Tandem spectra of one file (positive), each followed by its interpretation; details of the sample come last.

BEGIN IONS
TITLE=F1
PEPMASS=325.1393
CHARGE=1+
60.0560 33
69.0336 44 C4H5O+
70.0654 96 C4H8N+
81.0338 48 C5H5O+
84.0809 283 C5H10N+
85.0287 39 C4H5O2+
110.0712 41
114.0664 32
122.0709 47
130.0860 32 C6H12NO2+ loss of C9H9NO4
144.0656 34 C6H10NO3+ loss of C9H11NO3
156.0772 36
164.0714 41 C9H10NO2+ loss of C6H11NO4
236.0894 32
279.1372 38
307.1281 698 C15H19N2O5+ loss of H2O
308.1320 38
325.1387 999 precursor
END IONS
Ion formula probably C15H21N2O6+. A better scan would help confirm this. Confidence 0.89. tR 0.3 min.

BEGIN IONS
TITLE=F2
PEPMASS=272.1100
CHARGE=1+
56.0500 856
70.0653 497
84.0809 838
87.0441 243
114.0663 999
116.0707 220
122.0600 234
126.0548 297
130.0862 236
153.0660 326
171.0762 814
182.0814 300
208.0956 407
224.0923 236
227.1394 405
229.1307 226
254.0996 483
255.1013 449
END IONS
Mass differences fit H2O to 254.0996. By mass alone: 153.0660 C7H9N2O2+, 130.0862 C6H12NO2+, 122.0600 C7H8NO+, 116.0707 C5H10NO2+, 114.0663 C4H8N3O+, 87.0441 C4H7O2+, 84.0809 C5H10N+, 70.0653 C4H8N+, 56.0500 C3H6N+. Possible markers: 84.0809 (lysine or pipecolate immonium), 70.0653 (proline immonium). tR 0.3 min.

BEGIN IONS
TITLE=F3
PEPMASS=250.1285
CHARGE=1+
72.0810 132 C4H10N+ loss of C6H10O6
84.0810 208 C5H10N+ loss of C5H10O6
97.0285 166 C5H5O2+ loss of C5H15NO4
100.0755 56 C5H10NO+ loss of C5H10O5
101.0599 177 C5H9O2+ loss of C5H11NO4
130.0865 59 C6H12NO2+ loss of C4H8O4
134.0270 57
136.0619 64
148.0616 153
186.0767 60 C8H12NO4+ loss of C2H8O2
196.0974 178 C10H14NO3+ loss of 3 H2O
197.0556 144
214.1072 173 C10H16NO4+ loss of 2 H2O
232.0828 999
232.1183 671 C10H18NO5+ loss of H2O
233.0913 66
234.0757 54
250.1264 255 precursor
END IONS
Ion formula probably C10H20NO6+. Confidence 0.68. tR 0.4 min.

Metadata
Source: Mus musculus
MS platform: Q Exactive
Sample metadata: treatment: heat-killed Mycobacterium vaccae immunization (vs vehicle); method: C18 reverse phase, positive mode, Q Exactive; time: day -1; latitude and longitude as deposited: 40.10 N, 107.25 W; social defeat: SHC; setting: normal light:dark cycle; strain: C57BL/6N; material: feces
Data set: ONR Primary - Stool
Keywords: GNPS, stool, sleep, metabolomics
